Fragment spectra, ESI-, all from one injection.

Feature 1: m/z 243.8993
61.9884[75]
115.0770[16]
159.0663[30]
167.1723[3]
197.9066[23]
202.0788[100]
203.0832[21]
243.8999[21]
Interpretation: Unknown. Retention 17 s. Energy setting: 40.

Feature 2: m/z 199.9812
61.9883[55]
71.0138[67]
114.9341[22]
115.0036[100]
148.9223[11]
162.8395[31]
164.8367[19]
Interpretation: No confident match or formula. Retention 17 s. Energy setting: 40.

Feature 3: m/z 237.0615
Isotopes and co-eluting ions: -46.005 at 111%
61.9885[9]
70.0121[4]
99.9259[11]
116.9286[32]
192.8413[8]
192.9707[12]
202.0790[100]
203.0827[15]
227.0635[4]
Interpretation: Ion formula C8H13O8-; adduct and structure open. Another ion of the same compound would help confirm this. Much of the strong signal is not assigned to this ion. Retention 19 s. Energy setting: 40.

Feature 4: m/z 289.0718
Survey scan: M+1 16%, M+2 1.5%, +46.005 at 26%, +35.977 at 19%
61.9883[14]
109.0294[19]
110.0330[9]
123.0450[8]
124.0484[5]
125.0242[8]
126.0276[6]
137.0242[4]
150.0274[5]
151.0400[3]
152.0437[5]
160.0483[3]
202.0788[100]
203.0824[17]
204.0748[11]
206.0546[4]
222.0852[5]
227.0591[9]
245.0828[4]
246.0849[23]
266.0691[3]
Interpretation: Tentative composition C15H13O6-. Much of the strong signal is not assigned to this ion. Retention 20 s. Energy setting: 40.

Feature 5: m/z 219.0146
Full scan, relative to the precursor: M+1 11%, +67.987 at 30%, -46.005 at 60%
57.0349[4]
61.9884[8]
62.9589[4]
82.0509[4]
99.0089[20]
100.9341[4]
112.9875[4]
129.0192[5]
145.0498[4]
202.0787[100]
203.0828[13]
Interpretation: Ion formula C7H7O8-; adduct and structure open. This scan alone may not settle the call. Much of the strong signal is not assigned to this ion. Retention 20 s. Energy setting: 40.

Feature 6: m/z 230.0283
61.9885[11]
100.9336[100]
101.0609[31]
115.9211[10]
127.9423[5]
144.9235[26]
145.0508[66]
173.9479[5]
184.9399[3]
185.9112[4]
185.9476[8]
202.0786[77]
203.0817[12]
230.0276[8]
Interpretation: No confident match or formula. The spectrum may be mixed. Retention 20 s. Energy setting: 40.

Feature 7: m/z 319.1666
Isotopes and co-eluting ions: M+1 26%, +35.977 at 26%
57.9720[3]
58.0298[5] (C2H4NO-)
61.9885[8]
68.9959[15]
79.9571[8]
91.0555[15] (C7H7-)
112.9856[36]
116.9285[5]
118.9924[8]
129.1032[42] (C6H13N2O- (loss of C11H10O3))
145.0507[8] (C6H9O4- (loss of C11H14N2))
147.0453[15] (C9H7O2- (loss of C8H16N2O2))
154.0877[8] (C8H12NO2- (loss of C9H11NO2))
164.0716[27] (C9H10NO2- (loss of C8H13NO2))
168.9892[11]
171.1139[32] (C8H15N2O2- (loss of C9H8O2))
202.0788[100]
203.0840[17]
233.1660[26] (C14H21N2O- (loss of C3H2O3))
275.1743[6]
319.1660[84] (C17H23N2O4- precursor)
Interpretation: C17H23N2O4-; most likely C17H24N2O4 as [M-H]-. No structure assigned. Retention 20 s. Energy setting: 40.
Ranked candidates for C17H24N2O4 [M-H]-: CC(=O)NC(CC(C)C)C(=O)NC(Cc1ccccc1)C(=O)O, p=0.45; other, p=0.55

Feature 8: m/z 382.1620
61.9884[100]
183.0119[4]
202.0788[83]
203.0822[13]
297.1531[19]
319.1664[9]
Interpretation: Tentative formulas, best first: C17H24N3O7- (score 0.81, explains 68%). Retention 21 s. Energy setting: 40.

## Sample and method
Instrument: Thermo Orbitrap Exploris 240
Run details: run type: pooled QC; material: Plant; treatment factor: No Treatment; tissue factor: Pooled Sample; chromatography: HILIC; Acquity BEH (50 mm length × 2.1 mm i.d. 1.7 µm particle size)
Title: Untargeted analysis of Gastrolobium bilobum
